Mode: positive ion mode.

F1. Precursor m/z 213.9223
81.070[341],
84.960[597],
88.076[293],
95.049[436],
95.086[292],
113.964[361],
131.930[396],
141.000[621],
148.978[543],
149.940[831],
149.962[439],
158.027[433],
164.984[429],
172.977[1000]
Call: No formula scored well. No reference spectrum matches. RT 8.1 min.

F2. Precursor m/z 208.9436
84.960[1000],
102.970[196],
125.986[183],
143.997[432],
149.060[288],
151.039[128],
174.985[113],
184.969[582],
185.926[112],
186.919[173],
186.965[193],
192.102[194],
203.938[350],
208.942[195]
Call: Reads as inorganic or metal-containing ion. This scan alone may not settle the call. RT 8.2 min.

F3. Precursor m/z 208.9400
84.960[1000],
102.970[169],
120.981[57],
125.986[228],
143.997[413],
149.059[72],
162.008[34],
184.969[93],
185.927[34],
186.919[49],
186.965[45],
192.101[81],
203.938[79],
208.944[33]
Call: Reads as inorganic or metal-containing ion. RT 8.0 min.

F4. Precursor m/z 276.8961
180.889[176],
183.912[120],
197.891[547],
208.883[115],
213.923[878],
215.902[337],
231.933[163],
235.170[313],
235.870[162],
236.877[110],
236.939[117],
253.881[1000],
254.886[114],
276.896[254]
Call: Reads as inorganic or metal-containing ion. RT 8.2 min.

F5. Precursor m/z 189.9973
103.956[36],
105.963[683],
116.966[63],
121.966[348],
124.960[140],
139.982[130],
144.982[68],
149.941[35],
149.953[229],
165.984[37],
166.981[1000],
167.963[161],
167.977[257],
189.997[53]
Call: Reads as inorganic or metal-containing ion. RT 8.0 min.

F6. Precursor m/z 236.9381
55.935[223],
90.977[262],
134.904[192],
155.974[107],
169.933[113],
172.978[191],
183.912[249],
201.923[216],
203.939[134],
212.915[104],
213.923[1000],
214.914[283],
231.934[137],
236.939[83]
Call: Reads as inorganic or metal-containing ion. RT 8.1 min.

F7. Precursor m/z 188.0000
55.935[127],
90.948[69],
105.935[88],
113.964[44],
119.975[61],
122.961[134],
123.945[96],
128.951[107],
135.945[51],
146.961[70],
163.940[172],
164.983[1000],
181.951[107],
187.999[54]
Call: Reads as inorganic or metal-containing ion. RT 8.1 min.

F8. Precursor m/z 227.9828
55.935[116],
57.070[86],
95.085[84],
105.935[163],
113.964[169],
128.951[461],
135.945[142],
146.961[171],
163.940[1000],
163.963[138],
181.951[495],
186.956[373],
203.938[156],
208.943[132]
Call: Reads as inorganic or metal-containing ion. RT 8.1 min.

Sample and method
Source: Rattus norvegicus
MS platform: Q Exactive
Preparation in this study: Fecal pellets (50 mg) extracted with 50% MeOH, bead homogenized, lyophilized, resuspended in 50% MeOH; Vanquish UHPLC Kinetex C18, Q Exactive, positive mode, MS/MS.
This injection: material: feces
Data set: ONR RatStudy
Keywords: Sleep Deprivation
